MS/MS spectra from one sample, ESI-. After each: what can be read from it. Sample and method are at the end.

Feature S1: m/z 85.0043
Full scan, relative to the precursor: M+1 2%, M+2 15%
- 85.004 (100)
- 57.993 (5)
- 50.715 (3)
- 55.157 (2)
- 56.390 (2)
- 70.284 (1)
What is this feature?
Ion formula C2HN2O2-; adduct and structure open. This scan alone may not settle the call. Retention time: 13.4 min. Collision energy 35.

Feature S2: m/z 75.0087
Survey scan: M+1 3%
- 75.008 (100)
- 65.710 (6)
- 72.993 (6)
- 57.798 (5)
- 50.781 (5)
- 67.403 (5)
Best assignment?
Ion formula C2H3O3-; adduct and structure open. This scan alone may not settle the call. Retention time: 13.5 min. Collision energy 35.

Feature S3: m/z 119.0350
- 59.013 (100) = C2H3O2-
What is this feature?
Ion formula C4H7O4-; adduct and structure open. The spectrum may be mixed. Retention time: 13.5 min. Collision energy 35.

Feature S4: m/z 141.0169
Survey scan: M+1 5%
- 59.014 (100) = C2H3O2-
Which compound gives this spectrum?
C4H6NaO4-; most likely C4H8O4 as [M+Na-2H]-. No structure assigned. This ion alone may not settle the call. Retention time: 13.5 min. Collision energy 35.

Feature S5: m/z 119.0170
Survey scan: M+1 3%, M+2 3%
- 59.014 (100) = C2H3O2-
What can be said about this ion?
C4H7O2S-; most likely C4H8O2S as [M-H]-. No structure assigned. Retention time: 13.5 min. Collision energy 35.
Chance of each structure for C4H8O2S [M-H]-: 0.16 3-(Methylthio)propionic acid, CSCCC(=O)O; 0.03 2-sulfanylethyl acetate, CC(=O)OCCS; 0.81 other

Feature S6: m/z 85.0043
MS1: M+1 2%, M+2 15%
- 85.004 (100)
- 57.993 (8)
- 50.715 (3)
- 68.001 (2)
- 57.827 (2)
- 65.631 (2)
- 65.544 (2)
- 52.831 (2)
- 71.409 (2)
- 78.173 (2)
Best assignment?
C2HN2O2-; most likely C2H2N2O2 as [M-H]-. No structure assigned. Retention time: 13.5 min. Collision energy 35.

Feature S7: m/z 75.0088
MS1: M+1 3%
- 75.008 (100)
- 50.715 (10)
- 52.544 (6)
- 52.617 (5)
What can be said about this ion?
Ion formula C2H3O3-; adduct and structure open. This scan alone may not settle the call. Retention time: 13.5 min. Collision energy 35.

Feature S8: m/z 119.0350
- 59.014 (100) = C2H3O2-
Best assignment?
Ion formula C4H7O4-; adduct and structure open. The spectrum may be mixed. Retention time: 13.5 min. Collision energy 35.

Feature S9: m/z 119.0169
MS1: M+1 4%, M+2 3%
- 59.014 (100) = C2H3O2-
Best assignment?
C4H7O2S-; most likely C4H8O2S as [M-H]-. No structure assigned. Retention time: 13.6 min. Collision energy 35.
Chance of each structure for C4H8O2S [M-H]-: 0.16 3-(Methylthio)propionic acid, CSCCC(=O)O; 0.03 2-sulfanylethyl acetate, CC(=O)OCCS; 0.81 other

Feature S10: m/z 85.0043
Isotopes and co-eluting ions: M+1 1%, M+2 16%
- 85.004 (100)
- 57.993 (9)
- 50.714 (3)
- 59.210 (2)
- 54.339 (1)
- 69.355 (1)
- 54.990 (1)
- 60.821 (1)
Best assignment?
Ion formula C2HN2O2-; adduct and structure open. This scan alone may not settle the call. Retention time: 13.6 min. Collision energy 35.

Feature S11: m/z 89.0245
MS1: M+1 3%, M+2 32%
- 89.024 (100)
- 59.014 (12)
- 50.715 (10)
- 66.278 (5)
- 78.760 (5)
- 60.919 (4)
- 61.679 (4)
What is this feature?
Ion formula C3H5O3-; adduct and structure open. This scan alone may not settle the call. Retention time: 13.6 min. Collision energy 35.

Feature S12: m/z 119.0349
- 59.014 (100) = C2H3O2-
Annotation?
Ion formula C4H7O4-; adduct and structure open. The spectrum may be mixed. Retention time: 13.6 min. Collision energy 35.

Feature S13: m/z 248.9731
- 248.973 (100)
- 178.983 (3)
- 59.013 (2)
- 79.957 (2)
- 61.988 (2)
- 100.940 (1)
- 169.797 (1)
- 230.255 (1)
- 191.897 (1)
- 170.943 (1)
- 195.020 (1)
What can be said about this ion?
Likely inorganic or metal-containing ion. Retention time: 13.6 min. Collision energy 35.

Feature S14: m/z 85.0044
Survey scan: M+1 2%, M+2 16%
- 85.004 (100) = precursor
- 57.993 (7) = CNO2-
- 55.430 (2)
Best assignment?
C2HN2O2-; most likely C2H2N2O2 as [M-H]-. No structure assigned. This scan alone may not settle the call. Retention time: 13.7 min. Collision energy 35.
Chance of each structure for C2H2N2O2 [M-H]-: 0.43 1-cyano-N-hydroxyformamide, N#CC(=O)NO; 0.08 Furoxan, [O-][n+]1ccno1; 0.49 other

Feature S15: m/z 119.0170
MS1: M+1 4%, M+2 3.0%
- 59.013 (100) = C2H3O2-
Which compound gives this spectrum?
C4H7O2S-; most likely C4H8O2S as [M-H]-. No structure assigned. Retention time: 13.7 min. Collision energy 35.
Chance of each structure for C4H8O2S [M-H]-: 0.16 3-(Methylthio)propionic acid, CSCCC(=O)O; 0.03 2-sulfanylethyl acetate, CC(=O)OCCS; 0.81 other

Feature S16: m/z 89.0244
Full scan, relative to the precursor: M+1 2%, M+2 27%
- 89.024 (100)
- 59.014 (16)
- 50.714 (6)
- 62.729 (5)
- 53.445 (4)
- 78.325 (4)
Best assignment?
Ion formula C3H5O3-; adduct and structure open. This scan alone may not settle the call. Retention time: 13.7 min. Collision energy 35.

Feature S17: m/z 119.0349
- 59.014 (100) = C2H3O2-
Identity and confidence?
Ion formula C4H7O4-; adduct and structure open. The spectrum may be mixed. Retention time: 13.7 min. Collision energy 35.

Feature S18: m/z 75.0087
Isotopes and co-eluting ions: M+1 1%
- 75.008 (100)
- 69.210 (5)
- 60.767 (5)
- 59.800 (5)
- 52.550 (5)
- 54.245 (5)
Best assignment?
Ion formula C2H3O3-; adduct and structure open. This scan alone may not settle the call. Retention time: 13.7 min. Collision energy 35.

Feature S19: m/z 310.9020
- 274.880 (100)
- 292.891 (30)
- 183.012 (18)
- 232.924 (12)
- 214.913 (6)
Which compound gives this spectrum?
Mass differences fit H2O to 292.891, 2 H2O to 274.880. Retention time: 13.7 min. Collision energy 35.

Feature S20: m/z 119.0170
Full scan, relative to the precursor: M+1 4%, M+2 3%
- 59.013 (100) = C2H3O2-
What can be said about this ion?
C4H7O2S-; most likely C4H8O2S as [M-H]-. No structure assigned. Retention time: 13.7 min. Collision energy 35.
Chance of each structure for C4H8O2S [M-H]-: 0.16 3-(Methylthio)propionic acid, CSCCC(=O)O; 0.03 2-sulfanylethyl acetate, CC(=O)OCCS; 0.81 other

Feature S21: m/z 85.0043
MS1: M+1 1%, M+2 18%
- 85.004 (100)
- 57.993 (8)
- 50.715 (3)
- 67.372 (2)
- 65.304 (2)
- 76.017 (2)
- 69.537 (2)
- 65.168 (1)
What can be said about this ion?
Ion formula C2HN2O2-; adduct and structure open. This scan alone may not settle the call. Retention time: 13.7 min. Collision energy 35.

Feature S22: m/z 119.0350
- 59.013 (100) = C2H3O2-
Identity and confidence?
Ion formula C4H7O4-; adduct and structure open. The spectrum may be mixed. Retention time: 13.8 min. Collision energy 35.

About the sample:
Species: Homo sapiens
Acquired on: Thermo Orbitrap Fusion Lumos Tribrid
Run details: material: pre-infusion CD19 CAR-T cells; method: HILIC negative mode; clinical group: leukemia; sample source: CAR-T cells; outcome: Short term responders
Title: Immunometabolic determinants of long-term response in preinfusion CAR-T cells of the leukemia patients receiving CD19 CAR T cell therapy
